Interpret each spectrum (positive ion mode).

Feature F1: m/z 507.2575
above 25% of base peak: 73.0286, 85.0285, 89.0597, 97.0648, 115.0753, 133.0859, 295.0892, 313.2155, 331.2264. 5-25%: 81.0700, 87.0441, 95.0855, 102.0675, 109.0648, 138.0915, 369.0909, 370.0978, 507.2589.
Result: Likely formula C27H38O9 ([M+H]+, ion C27H39O9+). Likely class: Steroids and steroid derivatives. This scan alone may not settle the call. Observed at 235 s.
Fragment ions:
m/z 507.2589 C27H39O9+ (precursor)
m/z 331.2264 C21H31O3+
m/z 313.2155 C21H29O2+
m/z 115.0753 C6H11O2+
m/z 109.0648 C7H9O+
m/z 97.0648 C6H9O+
m/z 95.0855 C7H11+
m/z 89.0597 C4H9O2+
m/z 87.0441 C4H7O2+
m/z 85.0285 C4H5O2+
m/z 81.0700 C6H9+
m/z 73.0286 C3H5O2+
Structure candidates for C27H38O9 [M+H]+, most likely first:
21% 11-Hydroxyprogesterone 11-glucuronide, CC(=O)C1CCC2C3CCC4=CC(=O)CCC4(C)C3C(OC3OC(C(=O)O)C(O)C(O)C3O)CC12C
79% none of these

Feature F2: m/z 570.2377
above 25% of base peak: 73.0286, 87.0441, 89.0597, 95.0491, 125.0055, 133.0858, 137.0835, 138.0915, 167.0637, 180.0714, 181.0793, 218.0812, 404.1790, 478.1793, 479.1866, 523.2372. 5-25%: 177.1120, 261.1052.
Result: Low-mass fragments fit 138.0915 C8H12NO+, 95.0491 C6H7O+, 89.0597 C4H9O2+, 87.0441 C4H7O2+, 73.0286 C3H5O2+. Commonly read as 89.0597 (polyethylene glycol unit), though other structures fit. Observed at 236 s.

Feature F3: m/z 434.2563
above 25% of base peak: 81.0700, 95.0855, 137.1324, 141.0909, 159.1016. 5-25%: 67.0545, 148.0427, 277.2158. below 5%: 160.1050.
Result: Tentative composition C21H40NO6S+. Observed at 237 s.
Fragment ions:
m/z 277.2158 C18H29O2+
m/z 159.1016 C8H15O3+
m/z 148.0427 C5H10NO2S+
m/z 141.0909 C8H13O2+
m/z 137.1324 C10H17+
m/z 95.0855 C7H11+
m/z 81.0700 C6H9+
m/z 67.0545 C5H7+

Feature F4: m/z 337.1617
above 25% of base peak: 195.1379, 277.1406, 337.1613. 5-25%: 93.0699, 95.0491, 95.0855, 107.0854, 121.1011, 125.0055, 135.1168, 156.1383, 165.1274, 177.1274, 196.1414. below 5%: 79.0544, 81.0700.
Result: Likely formula C16H26O6 ([M+Na]+, ion C16H26NaO6+). Observed at 240 s.
Fragment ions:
m/z 337.1613 C16H26NaO6+ (precursor)
m/z 277.1406 C14H22NaO4+ (C2H4O2 lost)
m/z 195.1379 C12H19O2+
m/z 177.1274 C12H17O+
m/z 165.1274 C11H17O+
m/z 135.1168 C10H15+
m/z 121.1011 C9H13+
m/z 107.0854 C8H11+
m/z 95.0855 C7H11+
m/z 95.0491 C6H7O+
m/z 93.0699 C7H9+
m/z 81.0700 C6H9+
m/z 79.0544 C6H7+

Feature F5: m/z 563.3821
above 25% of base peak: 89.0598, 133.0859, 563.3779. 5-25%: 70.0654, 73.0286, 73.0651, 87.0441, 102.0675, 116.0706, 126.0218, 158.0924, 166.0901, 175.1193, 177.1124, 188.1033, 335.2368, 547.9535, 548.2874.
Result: Low-mass fragments fit 158.0924 C6H12N3O2+, 116.0706 C5H10NO2+, 89.0598 C4H9O2+, 87.0441 C4H7O2+, 73.0651 C4H9O+, 73.0286 C3H5O2+, 70.0654 C4H8N+. Commonly read as 89.0598 (polyethylene glycol unit), though other structures fit. Observed at 241 s.

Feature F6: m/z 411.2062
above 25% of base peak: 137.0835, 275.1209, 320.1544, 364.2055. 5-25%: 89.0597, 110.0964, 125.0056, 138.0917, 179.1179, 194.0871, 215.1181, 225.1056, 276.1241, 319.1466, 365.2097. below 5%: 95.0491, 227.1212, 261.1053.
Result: Low-mass fragments fit 138.0917 C8H12NO+, 110.0964 C7H12N+, 89.0597 C4H9O2+. Observed at 242 s.

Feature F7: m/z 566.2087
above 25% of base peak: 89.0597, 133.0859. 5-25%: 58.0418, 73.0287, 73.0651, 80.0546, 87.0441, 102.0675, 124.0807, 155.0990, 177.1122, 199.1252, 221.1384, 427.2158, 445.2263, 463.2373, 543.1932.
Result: Low-mass fragments fit 89.0597 C4H9O2+, 87.0441 C4H7O2+, 73.0651 C4H9O+, 73.0287 C3H5O2+. Commonly read as 89.0597 (polyethylene glycol unit), though other structures fit. Observed at 243 s.

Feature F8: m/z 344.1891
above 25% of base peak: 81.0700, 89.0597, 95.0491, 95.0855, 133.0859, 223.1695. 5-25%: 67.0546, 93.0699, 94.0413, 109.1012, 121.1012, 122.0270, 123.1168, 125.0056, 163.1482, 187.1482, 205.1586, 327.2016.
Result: Tentative composition C17H30NO4S+. Observed at 245 s.
Fragment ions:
m/z 223.1695 C14H23O2+
m/z 205.1586 C14H21O+
m/z 187.1482 C14H19+
m/z 163.1482 C12H19+
m/z 125.0056 C6H5OS+
m/z 123.1168 C9H15+
m/z 122.0270 C3H8NO2S+
m/z 121.1012 C9H13+
m/z 109.1012 C8H13+
m/z 95.0855 C7H11+
m/z 95.0491 C6H7O+
m/z 94.0413 C6H6O+•
m/z 93.0699 C7H9+
m/z 81.0700 C6H9+
m/z 67.0546 C5H7+

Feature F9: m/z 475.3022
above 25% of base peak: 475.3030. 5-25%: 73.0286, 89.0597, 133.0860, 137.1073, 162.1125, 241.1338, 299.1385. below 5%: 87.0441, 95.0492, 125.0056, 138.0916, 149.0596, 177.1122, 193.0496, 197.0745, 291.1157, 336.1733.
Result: Tentative composition C23H43N2O8+. This scan alone may not settle the call. Observed at 246 s.
Fragment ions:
m/z 475.3030 C23H43N2O8+ (precursor)
m/z 241.1338 C15H17N2O+
m/z 193.0496 C10H9O4+
m/z 177.1122 C8H17O4+
m/z 162.1125 C7H16NO3+
m/z 149.0596 C9H9O2+
m/z 138.0916 C8H12NO+
m/z 137.1073 C8H13N2+
m/z 95.0492 C6H7O+
m/z 89.0597 C4H9O2+
m/z 87.0441 C4H7O2+
m/z 73.0286 C3H5O2+

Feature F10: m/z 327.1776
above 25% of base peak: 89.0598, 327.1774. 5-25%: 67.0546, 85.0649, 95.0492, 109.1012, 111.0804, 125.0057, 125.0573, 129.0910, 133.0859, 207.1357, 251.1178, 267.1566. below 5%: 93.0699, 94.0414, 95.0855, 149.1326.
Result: Likely formula C15H28O6 ([M+Na]+, ion C15H28NaO6+). Observed at 247 s.
Fragment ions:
m/z 327.1774 C15H28NaO6+ (precursor)
m/z 267.1566 C13H24NaO4+ (C2H4O2 lost)
m/z 207.1357 C11H20NaO2+
m/z 149.1326 C11H17+
m/z 129.0910 C7H13O2+
m/z 125.0573 C5H10NaO2+
m/z 111.0804 C7H11O+
m/z 109.1012 C8H13+
m/z 95.0855 C7H11+
m/z 95.0492 C6H7O+
m/z 94.0414 C6H6O+•
m/z 93.0699 C7H9+
m/z 89.0598 C4H9O2+
m/z 85.0649 C5H9O+
m/z 67.0546 C5H7+

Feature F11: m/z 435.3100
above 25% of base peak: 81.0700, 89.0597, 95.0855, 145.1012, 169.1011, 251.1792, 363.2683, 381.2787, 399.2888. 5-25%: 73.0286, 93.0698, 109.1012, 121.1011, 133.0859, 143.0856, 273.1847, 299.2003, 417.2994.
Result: Tentative composition C26H43O5+. Observed at 247 s.
Fragment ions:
m/z 417.2994 C26H41O4+ (H2O lost)
m/z 399.2888 C26H39O3+ (2 H2O lost)
m/z 381.2787 C26H37O2+ (3 H2O lost)
m/z 363.2683 C26H35O+ (H8O4 lost)
m/z 273.1847 C18H25O2+
m/z 169.1011 C13H13+
m/z 145.1012 C11H13+
m/z 143.0856 C11H11+
m/z 121.1011 C9H13+
m/z 109.1012 C8H13+
m/z 95.0855 C7H11+
m/z 93.0698 C7H9+
m/z 81.0700 C6H9+
m/z 73.0286 C3H5O2+

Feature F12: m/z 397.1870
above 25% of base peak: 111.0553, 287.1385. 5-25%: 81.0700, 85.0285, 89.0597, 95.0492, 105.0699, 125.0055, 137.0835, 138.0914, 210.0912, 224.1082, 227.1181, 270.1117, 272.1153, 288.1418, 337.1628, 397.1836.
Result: Tentative composition C21H25N4O4+. Observed at 248 s.
Fragment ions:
m/z 397.1836 C21H25N4O4+ (precursor)
m/z 287.1385 C16H19N2O3+
m/z 272.1153 C15H16N2O3+•
m/z 270.1117 C16H16NO3+
m/z 227.1181 C14H15N2O+
m/z 210.0912 C14H12NO+
m/z 138.0914 C8H12NO+
m/z 111.0553 C5H7N2O+
m/z 105.0699 C8H9+
m/z 95.0492 C6H7O+
m/z 85.0285 C4H5O2+
m/z 81.0700 C6H9+
Structure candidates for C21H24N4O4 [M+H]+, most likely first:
15% CC(c1nc(C2CC2)no1)N1CCC(C(=O)c2ccc3c(c2)NC(=O)CO3)CC1
5% COc1ccc(C(=O)NC2=CC(COc3cccnc3N)=CN(C)C2)c(OC)c1
80% none of these

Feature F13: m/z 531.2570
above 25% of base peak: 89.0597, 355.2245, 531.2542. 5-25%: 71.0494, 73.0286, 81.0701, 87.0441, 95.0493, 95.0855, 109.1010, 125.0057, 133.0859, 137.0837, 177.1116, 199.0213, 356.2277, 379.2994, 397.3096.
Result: Likely formula C27H40O9 ([M+Na]+, ion C27H40NaO9+). Observed at 249 s.
Fragment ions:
m/z 531.2542 C27H40NaO9+ (precursor)
m/z 355.2245 C21H32NaO3+
m/z 199.0213 C6H8NaO6+
m/z 177.1116 C8H17O4+
m/z 109.1010 C8H13+
m/z 95.0855 C7H11+
m/z 95.0493 C6H7O+
m/z 89.0597 C4H9O2+
m/z 87.0441 C4H7O2+
m/z 81.0701 C6H9+
m/z 73.0286 C3H5O2+
m/z 71.0494 C4H7O+
Structure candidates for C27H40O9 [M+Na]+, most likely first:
39% CC12CCC(O)CC1=CCC1C2CCC2(C)C(C(=O)COC3OC(C(=O)O)C(O)C(O)C3O)CCC12
4% CC(=O)C1(O)CCC2C3CCC4CC(OC5OC(C(=O)O)C(O)C(O)C5O)=CCC4(C)C3CCC21C
57% none of these

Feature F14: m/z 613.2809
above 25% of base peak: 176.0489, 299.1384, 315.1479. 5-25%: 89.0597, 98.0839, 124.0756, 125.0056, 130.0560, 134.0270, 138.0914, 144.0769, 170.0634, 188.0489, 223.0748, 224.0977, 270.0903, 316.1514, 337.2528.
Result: Low-mass fragments fit 144.0769 C5H10N3O2+, 138.0914 C8H12NO+, 124.0756 C7H10NO+, 89.0597 C4H9O2+. Observed at 251 s.

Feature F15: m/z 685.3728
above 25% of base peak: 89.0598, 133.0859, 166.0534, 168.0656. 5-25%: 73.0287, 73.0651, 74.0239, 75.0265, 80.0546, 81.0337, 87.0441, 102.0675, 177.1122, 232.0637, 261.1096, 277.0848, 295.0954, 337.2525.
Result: Low-mass fragments fit 168.0656 C8H10NO3+, 89.0598 C4H9O2+, 87.0441 C4H7O2+, 81.0337 C5H5O+, 74.0239 C2H4NO2+, 73.0651 C4H9O+, 73.0287 C3H5O2+. Commonly read as 89.0598 (polyethylene glycol unit), though other structures fit. Observed at 252 s.

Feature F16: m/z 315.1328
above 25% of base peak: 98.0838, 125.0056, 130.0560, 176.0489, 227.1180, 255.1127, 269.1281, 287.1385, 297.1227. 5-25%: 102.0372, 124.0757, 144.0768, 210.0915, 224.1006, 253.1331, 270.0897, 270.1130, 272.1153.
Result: Likely formula C17H18N2O4 ([M+H]+, ion C17H19N2O4+). This scan alone may not settle the call. Observed at 252 s.
Fragment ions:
m/z 297.1227 C17H17N2O3+ (H2O lost)
m/z 287.1385 C16H19N2O3+ (CO lost)
m/z 272.1153 C15H16N2O3+•
m/z 270.1130 C16H16NO3+ (CH3NO lost)
m/z 269.1281 C16H17N2O2+ (CH2O2 lost)
m/z 255.1127 C15H15N2O2+ (C2H4O2 lost)
m/z 253.1331 C16H17N2O+ (CH2O3 lost)
m/z 227.1180 C14H15N2O+ (C3H4O3 lost)
m/z 210.0915 C14H12NO+
m/z 124.0757 C7H10NO+
Structure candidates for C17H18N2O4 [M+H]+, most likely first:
15% C=CC1=C(C)C(=O)NC1=Cc1[nH]c(C=O)c(CCC(=O)O)c1C
7% C=CC1=C(C)C(=Cc2[nH]c(C=O)c(CCC(=O)O)c2C)NC1=O
78% none of these

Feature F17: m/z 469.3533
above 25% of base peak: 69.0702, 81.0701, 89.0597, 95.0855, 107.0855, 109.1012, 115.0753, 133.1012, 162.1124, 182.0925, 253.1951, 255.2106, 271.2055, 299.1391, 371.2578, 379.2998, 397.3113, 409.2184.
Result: Likely formula C27H48O6 ([M+H]+, ion C27H49O6+). This scan alone may not settle the call. Observed at 253 s.
Fragment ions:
m/z 397.3113 C27H41O2+ (H8O4 lost)
m/z 379.2998 C27H39O+ (H10O5 lost)
m/z 371.2578 C24H35O3+ (C3H14O3 lost)
m/z 255.2106 C19H27+
m/z 253.1951 C19H25+
m/z 115.0753 C6H11O2+
m/z 109.1012 C8H13+
m/z 107.0855 C8H11+
m/z 95.0855 C7H11+
m/z 81.0701 C6H9+
m/z 69.0702 C5H9+

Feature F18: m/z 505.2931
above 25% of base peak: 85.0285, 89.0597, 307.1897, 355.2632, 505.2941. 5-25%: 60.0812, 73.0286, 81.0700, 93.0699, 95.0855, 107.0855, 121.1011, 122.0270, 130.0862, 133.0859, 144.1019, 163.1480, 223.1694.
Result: Low-mass fragments fit 163.1480 C12H19+, 144.1019 C7H14NO2+, 130.0862 C6H12NO2+, 121.1011 C9H13+, 107.0855 C8H11+, 95.0855 C7H11+, 93.0699 C7H9+, 89.0597 C4H9O2+, 85.0285 C4H5O2+, 81.0700 C6H9+, 73.0286 C3H5O2+, 60.0812 C3H10N+. Commonly read as 89.0597 (polyethylene glycol unit), 85.0285 (the acylcarnitine marker), though other structures fit. Observed at 254 s.

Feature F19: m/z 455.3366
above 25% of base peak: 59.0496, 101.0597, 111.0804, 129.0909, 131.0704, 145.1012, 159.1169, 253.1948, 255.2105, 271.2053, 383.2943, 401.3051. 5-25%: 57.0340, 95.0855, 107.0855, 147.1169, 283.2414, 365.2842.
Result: Ranked ion formulas (unconfirmed): C26H47O6+ (score 0.24, explains 73%). Neutral losses: 3 H2O to 401.3051. Low-mass fragments fit 159.1169 C12H15+, 147.1169 C11H15+, 145.1012 C11H13+, 131.0704 C6H11O3+, 129.0909 C7H13O2+, 111.0804 C7H11O+, 107.0855 C8H11+, 101.0597 C5H9O2+, 95.0855 C7H11+, 59.0496 C3H7O+, 57.0340 C3H5O+. Observed at 254 s.

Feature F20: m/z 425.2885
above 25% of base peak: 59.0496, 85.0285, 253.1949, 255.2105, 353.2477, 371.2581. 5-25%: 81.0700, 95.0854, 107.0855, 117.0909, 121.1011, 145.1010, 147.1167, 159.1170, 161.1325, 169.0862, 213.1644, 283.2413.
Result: Likely formula C24H40O6 ([M+H]+, ion C24H41O6+). Likely class: Steroids and steroid derivatives. Observed at 254 s.
Fragment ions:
m/z 371.2581 C24H35O3+ (3 H2O lost)
m/z 353.2477 C24H33O2+ (H8O4 lost)
m/z 283.2413 C21H31+
m/z 213.1644 C16H21+
m/z 169.0862 C9H13O3+
m/z 161.1325 C12H17+
m/z 159.1170 C12H15+
m/z 147.1167 C11H15+
m/z 145.1010 C11H13+
m/z 121.1011 C9H13+
m/z 117.0909 C6H13O2+
m/z 107.0855 C8H11+
m/z 95.0854 C7H11+
m/z 85.0285 C4H5O2+
m/z 81.0700 C6H9+
m/z 59.0496 C3H7O+

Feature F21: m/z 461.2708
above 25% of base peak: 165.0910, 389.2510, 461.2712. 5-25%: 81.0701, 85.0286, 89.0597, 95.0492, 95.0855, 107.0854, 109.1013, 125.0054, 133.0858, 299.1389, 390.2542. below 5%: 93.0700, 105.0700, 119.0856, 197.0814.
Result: Likely formula C21H42O9 ([M+Na]+, ion C21H42NaO9+). This scan alone may not settle the call. Observed at 256 s.
Fragment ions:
m/z 461.2712 C21H42NaO9+ (precursor)
m/z 389.2510 C18H38NaO7+ (C3H4O2 lost)
m/z 197.0814 C10H13O4+
m/z 165.0910 C10H13O2+
m/z 119.0856 C9H11+
m/z 109.1013 C8H13+
m/z 107.0854 C8H11+
m/z 105.0700 C8H9+
m/z 95.0855 C7H11+
m/z 95.0492 C6H7O+
m/z 93.0700 C7H9+
m/z 89.0597 C4H9O2+
m/z 85.0286 C4H5O2+
m/z 81.0701 C6H9+
Structure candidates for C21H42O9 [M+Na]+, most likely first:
31% CCCCCCOCCOCCOCCOCCOCCOCCOCCC(=O)O
14% CC(O)COC(C)COC(C)COC(C)COC(C)COC(C)COCCC(=O)O
55% none of these

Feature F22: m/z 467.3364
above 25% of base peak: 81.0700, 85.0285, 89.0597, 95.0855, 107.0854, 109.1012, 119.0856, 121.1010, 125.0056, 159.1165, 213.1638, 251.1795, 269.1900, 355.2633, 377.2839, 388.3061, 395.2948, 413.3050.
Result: Likely formula C27H46O6 ([M+H]+, ion C27H47O6+). Likely class: Steroids and steroid derivatives. Observed at 256 s.
Fragment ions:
m/z 413.3050 C27H41O3+ (3 H2O lost)
m/z 395.2948 C27H39O2+ (H8O4 lost)
m/z 377.2839 C27H37O+ (H10O5 lost)
m/z 355.2633 C24H35O2+
m/z 251.1795 C19H23+
m/z 213.1638 C16H21+
m/z 159.1165 C12H15+
m/z 121.1010 C9H13+
m/z 119.0856 C9H11+
m/z 109.1012 C8H13+
m/z 107.0854 C8H11+
m/z 95.0855 C7H11+
m/z 85.0285 C4H5O2+
m/z 81.0700 C6H9+

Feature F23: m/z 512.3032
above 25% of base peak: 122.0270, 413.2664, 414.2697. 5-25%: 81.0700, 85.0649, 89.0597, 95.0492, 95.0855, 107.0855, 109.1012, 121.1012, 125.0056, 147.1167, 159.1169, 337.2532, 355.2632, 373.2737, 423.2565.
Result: Tentative composition C27H46NO6S+. Likely class: Steroids and steroid derivatives. Observed at 257 s.
Fragment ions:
m/z 423.2565 C24H39O4S+ (C3H7NO2 lost)
m/z 373.2737 C24H37O3+
m/z 355.2632 C24H35O2+
m/z 337.2532 C24H33O+
m/z 159.1169 C12H15+
m/z 147.1167 C11H15+
m/z 125.0056 C6H5OS+
m/z 122.0270 C3H8NO2S+
m/z 121.1012 C9H13+
m/z 109.1012 C8H13+
m/z 107.0855 C8H11+
m/z 95.0855 C7H11+
m/z 95.0492 C6H7O+
m/z 85.0649 C5H9O+
m/z 81.0700 C6H9+

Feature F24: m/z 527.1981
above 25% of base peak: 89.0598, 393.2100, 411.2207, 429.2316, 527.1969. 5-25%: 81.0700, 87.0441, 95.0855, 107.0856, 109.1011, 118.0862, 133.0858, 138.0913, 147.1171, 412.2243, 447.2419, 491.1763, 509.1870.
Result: Neutral losses: H2O to 509.1870, SO3 to 447.2419. Low-mass fragments fit 147.1171 C11H15+, 138.0913 C8H12NO+, 118.0862 C5H12NO2+, 109.1011 C8H13+, 107.0856 C8H11+, 95.0855 C7H11+, 89.0598 C4H9O2+, 87.0441 C4H7O2+, 81.0700 C6H9+. Commonly read as 89.0598 (polyethylene glycol unit), though other structures fit. Observed at 258 s.

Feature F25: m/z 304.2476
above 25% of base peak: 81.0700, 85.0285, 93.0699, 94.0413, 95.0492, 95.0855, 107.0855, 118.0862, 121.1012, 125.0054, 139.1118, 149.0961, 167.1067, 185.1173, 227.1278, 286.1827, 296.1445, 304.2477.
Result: Likely formula C16H34NO4 ([M]+, ion C16H34NO4+). This scan alone may not settle the call. Observed at 259 s.
Fragment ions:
m/z 304.2477 C16H34NO4+ (precursor)
m/z 167.1067 C10H15O2+
m/z 149.0961 C10H13O+
m/z 139.1118 C9H15O+
m/z 121.1012 C9H13+
m/z 118.0862 C5H12NO2+
m/z 107.0855 C8H11+
m/z 95.0855 C7H11+
m/z 95.0492 C6H7O+
m/z 94.0413 C6H6O+•
m/z 93.0699 C7H9+
m/z 85.0285 C4H5O2+
m/z 81.0700 C6H9+
Structure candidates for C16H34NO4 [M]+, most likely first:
16% CCCCCCCCCC[N+](CCO)(CCO)CC(=O)O (in silico)
84% none of these

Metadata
Organism or sample type: Homo sapiens
Mass spectrometer: Q Exactive
Study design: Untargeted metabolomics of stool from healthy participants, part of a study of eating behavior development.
Clinical group: healthy
Extract: ethanol-water (9:1)
Method: C18 RP-UHPLC, Q Exactive, positive mode
Material: stool
Project: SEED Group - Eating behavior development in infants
